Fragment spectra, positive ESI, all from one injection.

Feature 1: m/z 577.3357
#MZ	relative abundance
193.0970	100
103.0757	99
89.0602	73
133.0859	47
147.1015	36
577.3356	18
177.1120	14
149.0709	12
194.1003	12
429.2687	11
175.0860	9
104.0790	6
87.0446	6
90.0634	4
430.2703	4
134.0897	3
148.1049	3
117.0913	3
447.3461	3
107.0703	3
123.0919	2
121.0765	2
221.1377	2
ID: Low-mass fragments fit 89.0602 C4H9O2+, 87.0446 C4H7O2+. Commonly read as 89.0602 (polyethylene glycol unit), though other structures fit. Retention 3.0 min.

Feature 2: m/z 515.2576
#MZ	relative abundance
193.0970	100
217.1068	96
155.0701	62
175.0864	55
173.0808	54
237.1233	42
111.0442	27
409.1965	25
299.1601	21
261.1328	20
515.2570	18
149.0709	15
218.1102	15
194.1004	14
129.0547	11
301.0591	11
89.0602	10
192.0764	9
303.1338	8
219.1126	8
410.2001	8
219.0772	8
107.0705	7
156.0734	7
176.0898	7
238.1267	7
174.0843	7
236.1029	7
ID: Low-mass fragments fit 107.0705 C4H11O3+, 89.0602 C4H9O2+. Retention 3.0 min.

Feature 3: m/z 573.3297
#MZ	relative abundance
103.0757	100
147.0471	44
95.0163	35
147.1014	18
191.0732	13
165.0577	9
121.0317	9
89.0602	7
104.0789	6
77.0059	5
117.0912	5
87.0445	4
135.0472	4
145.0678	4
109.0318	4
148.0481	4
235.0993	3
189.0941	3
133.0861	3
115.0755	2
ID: Low-mass fragments fit 89.0602 C4H9O2+. Tentative formulas, best first: C26H53O11S+ 0.11. Retention 3.1 min.

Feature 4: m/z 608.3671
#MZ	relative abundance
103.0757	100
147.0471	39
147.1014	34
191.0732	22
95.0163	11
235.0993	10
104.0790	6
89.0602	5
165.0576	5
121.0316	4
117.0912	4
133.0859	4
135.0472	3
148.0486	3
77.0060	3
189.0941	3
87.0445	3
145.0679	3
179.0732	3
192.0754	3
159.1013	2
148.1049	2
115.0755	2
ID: Tentative composition C26H58NO12S+. Estimated probability 0.85. Retention 3.1 min.
Peak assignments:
- m/z 235.0993 C10H19O4S+
- m/z 191.0732 C8H15O3S+
- m/z 147.1014 C7H15O3+
- m/z 147.0471 C6H11O2S+
- m/z 121.0316 C4H9O2S+
- m/z 117.0912 C6H13O2+
- m/z 103.0757 C5H11O2+
- m/z 95.0163 C2H7O2S+
- m/z 89.0602 C4H9O2+

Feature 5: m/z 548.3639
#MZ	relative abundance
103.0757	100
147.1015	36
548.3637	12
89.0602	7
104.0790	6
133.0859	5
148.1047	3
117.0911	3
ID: [M+NH4]+ of C24H50O12; best candidate, uncertain: COCCOCCOCCOCCOCCOCCOCCOCCOCCOCCOCCOC. Likely class: Organooxygen compounds. Estimated probability 0.56. Retention 3.1 min.
Chance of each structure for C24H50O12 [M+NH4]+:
- COCCOCCOCCOCCOCCOCCOCCOCCOCCOCCOCCOC: 56%
- not listed: 44%
Peak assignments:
- m/z 548.3637 precursor
- m/z 147.1015 C7H15O3+
- m/z 133.0859 C6H13O3+
- m/z 103.0757 C5H11O2+
- m/z 89.0602 C4H9O2+

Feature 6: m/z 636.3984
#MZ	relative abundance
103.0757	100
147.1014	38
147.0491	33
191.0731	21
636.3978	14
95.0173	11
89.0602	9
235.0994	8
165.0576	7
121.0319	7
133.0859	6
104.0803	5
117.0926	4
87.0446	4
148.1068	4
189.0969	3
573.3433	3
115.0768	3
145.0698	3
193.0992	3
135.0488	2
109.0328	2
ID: Tentative composition C28H62NO12S+. Estimated probability 0.52. Retention 3.1 min.
Peak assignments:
- m/z 636.3978 precursor
- m/z 235.0994 C10H19O4S+
- m/z 191.0731 C8H15O3S+
- m/z 147.1014 C7H15O3+
- m/z 147.0491 C6H11O2S+
- m/z 133.0859 C6H13O3+
- m/z 121.0319 C4H9O2S+
- m/z 117.0926 C6H13O2+
- m/z 103.0757 C5H11O2+
- m/z 95.0173 C2H7O2S+
- m/z 89.0602 C4H9O2+
- m/z 87.0446 C4H7O2+

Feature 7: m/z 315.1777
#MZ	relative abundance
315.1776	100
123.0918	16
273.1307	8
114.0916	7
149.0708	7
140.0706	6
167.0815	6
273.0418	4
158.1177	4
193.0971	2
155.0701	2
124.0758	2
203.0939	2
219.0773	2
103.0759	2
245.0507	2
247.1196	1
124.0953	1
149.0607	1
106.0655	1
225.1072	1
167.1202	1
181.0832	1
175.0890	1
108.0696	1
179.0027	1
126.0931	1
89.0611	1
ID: Ion formula C14H28NaO6+; adduct and structure open. This ion alone may not settle the call. Retention 3.1 min.

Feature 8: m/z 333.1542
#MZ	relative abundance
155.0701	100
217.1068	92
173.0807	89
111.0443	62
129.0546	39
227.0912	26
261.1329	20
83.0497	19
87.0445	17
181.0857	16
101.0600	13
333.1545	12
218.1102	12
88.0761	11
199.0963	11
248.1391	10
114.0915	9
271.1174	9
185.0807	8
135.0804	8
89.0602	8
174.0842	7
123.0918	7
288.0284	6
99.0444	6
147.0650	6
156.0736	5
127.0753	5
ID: C15H25O8+; most likely C15H24O8 as [M+H]+. No structure assigned. Estimated probability 0.77. Retention 3.1 min.
Peak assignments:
- m/z 333.1545 precursor
- m/z 271.1174 C13H19O6+
- m/z 261.1329 C12H21O6+
- m/z 227.0912 C11H15O5+
- m/z 217.1068 C10H17O5+
- m/z 199.0963 C10H15O4+
- m/z 185.0807 C9H13O4+
- m/z 181.0857 C10H13O3+
- m/z 173.0807 C8H13O4+
- m/z 147.0650 C6H11O4+
- m/z 135.0804 C9H11O+
- m/z 129.0546 C6H9O3+
- m/z 127.0753 C7H11O2+
- m/z 111.0443 C6H7O2+
- m/z 101.0600 C5H9O2+
- m/z 99.0444 C5H7O2+
- m/z 89.0602 C4H9O2+
- m/z 87.0445 C4H7O2+
- m/z 83.0497 C5H7O+

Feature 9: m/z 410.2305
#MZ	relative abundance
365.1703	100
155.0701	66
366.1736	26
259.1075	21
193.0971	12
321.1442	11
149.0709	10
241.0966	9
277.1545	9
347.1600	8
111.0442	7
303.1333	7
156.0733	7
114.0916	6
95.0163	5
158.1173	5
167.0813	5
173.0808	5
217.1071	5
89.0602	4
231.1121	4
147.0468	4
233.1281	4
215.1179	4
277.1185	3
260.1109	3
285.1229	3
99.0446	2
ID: Losses from the precursor: C2H7N to 365.1703. Tentative formulas, best first: C20H32N3O6+ 0.15. Retention 3.1 min.

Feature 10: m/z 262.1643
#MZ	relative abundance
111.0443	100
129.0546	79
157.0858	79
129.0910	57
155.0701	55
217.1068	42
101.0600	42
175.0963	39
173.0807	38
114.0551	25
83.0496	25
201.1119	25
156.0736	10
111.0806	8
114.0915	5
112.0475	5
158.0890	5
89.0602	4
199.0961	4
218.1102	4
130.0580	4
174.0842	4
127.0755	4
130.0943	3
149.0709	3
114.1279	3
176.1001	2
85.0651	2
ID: C12H24NO5+; most likely C12H23NO5 as [M+H]+. No structure assigned. A better scan would help confirm this. Estimated probability 0.73. Retention 3.1 min.
Peak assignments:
- m/z 217.1068 C10H17O5+
- m/z 201.1119 C10H17O4+
- m/z 199.0961 C10H15O4+
- m/z 175.0963 C8H15O4+
- m/z 173.0807 C8H13O4+
- m/z 157.0858 C8H13O3+
- m/z 129.0910 C7H13O2+
- m/z 129.0546 C6H9O3+
- m/z 114.0915 C6H12NO+
- m/z 114.0551 C5H8NO2+
- m/z 111.0806 C7H11O+
- m/z 111.0443 C6H7O2+
- m/z 101.0600 C5H9O2+
- m/z 89.0602 C4H9O2+
- m/z 83.0496 C5H7O+

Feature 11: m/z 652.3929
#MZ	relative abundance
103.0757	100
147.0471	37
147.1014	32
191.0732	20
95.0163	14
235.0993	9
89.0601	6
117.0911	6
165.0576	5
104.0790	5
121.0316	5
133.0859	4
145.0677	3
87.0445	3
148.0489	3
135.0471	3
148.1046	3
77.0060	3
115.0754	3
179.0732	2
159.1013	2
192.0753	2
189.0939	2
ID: Tentative composition C28H62NO13S+. Estimated probability 0.53. Retention 3.1 min.
Peak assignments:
- m/z 191.0732 C8H15O3S+
- m/z 147.1014 C7H15O3+
- m/z 147.0471 C6H11O2S+
- m/z 133.0859 C6H13O3+
- m/z 121.0316 C4H9O2S+
- m/z 117.0911 C6H13O2+
- m/z 103.0757 C5H11O2+
- m/z 95.0163 C2H7O2S+
- m/z 89.0601 C4H9O2+

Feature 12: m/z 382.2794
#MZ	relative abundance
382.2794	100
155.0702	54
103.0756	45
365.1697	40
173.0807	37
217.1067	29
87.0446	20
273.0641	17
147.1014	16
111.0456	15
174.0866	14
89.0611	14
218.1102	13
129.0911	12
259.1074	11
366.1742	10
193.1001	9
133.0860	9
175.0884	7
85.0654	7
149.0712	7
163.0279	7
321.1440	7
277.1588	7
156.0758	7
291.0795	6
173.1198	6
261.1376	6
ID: Low-mass fragments fit 111.0456 C6H7O2+, 89.0611 C4H9O2+, 87.0446 C4H7O2+. Commonly read as 89.0611 (polyethylene glycol unit), though other structures fit. Retention 3.1 min.

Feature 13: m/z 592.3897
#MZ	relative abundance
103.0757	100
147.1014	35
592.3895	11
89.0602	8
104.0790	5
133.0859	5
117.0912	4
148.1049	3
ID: [M+NH4]+ of C26H54O13; best candidate, uncertain: COCCOCCOCCOCCOCCOCCOCCOCCOCCOCCOCCOCCOC. Estimated probability 0.58. Retention 3.1 min.
Chance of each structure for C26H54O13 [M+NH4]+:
- COCCOCCOCCOCCOCCOCCOCCOCCOCCOCCOCCOCCOC: 58%
- not listed: 42%
Peak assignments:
- m/z 592.3895 precursor
- m/z 147.1014 C7H15O3+
- m/z 133.0859 C6H13O3+
- m/z 103.0757 C5H11O2+
- m/z 89.0602 C4H9O2+

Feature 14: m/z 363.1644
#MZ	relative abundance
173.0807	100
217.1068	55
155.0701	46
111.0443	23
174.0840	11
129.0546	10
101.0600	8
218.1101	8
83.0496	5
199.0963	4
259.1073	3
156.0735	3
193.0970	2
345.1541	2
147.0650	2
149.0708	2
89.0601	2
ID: [M+H]+ of C16H26O9; best candidate, uncertain: O=C(O)CCCCC(=O)OCCOCCOC(=O)CCCCC(=O)O. Likely class: Carboxylic acids and derivatives. Estimated probability 0.57. Retention 3.1 min.
Chance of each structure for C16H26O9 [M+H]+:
- O=C(O)CCCCC(=O)OCCOCCOC(=O)CCCCC(=O)O: 57%
- not listed: 43%
Peak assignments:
- m/z 217.1068 C10H17O5+
- m/z 173.0807 C8H13O4+
- m/z 129.0546 C6H9O3+
- m/z 111.0443 C6H7O2+
- m/z 101.0600 C5H9O2+
- m/z 83.0496 C5H7O+

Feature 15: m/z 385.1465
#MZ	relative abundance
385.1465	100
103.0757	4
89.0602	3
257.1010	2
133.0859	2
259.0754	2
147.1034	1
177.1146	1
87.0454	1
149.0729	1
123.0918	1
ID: Tentative composition C16H26NaO9+. This ion alone may not settle the call. Estimated probability 0.51. Retention 3.1 min.
Peak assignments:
- m/z 385.1465 precursor
- m/z 147.1034 C7H15O3+
- m/z 133.0859 C6H13O3+
- m/z 103.0757 C5H11O2+
- m/z 89.0602 C4H9O2+
- m/z 87.0454 C4H7O2+

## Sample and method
Sample origin: Homo sapiens
MS platform: Q Exactive
Study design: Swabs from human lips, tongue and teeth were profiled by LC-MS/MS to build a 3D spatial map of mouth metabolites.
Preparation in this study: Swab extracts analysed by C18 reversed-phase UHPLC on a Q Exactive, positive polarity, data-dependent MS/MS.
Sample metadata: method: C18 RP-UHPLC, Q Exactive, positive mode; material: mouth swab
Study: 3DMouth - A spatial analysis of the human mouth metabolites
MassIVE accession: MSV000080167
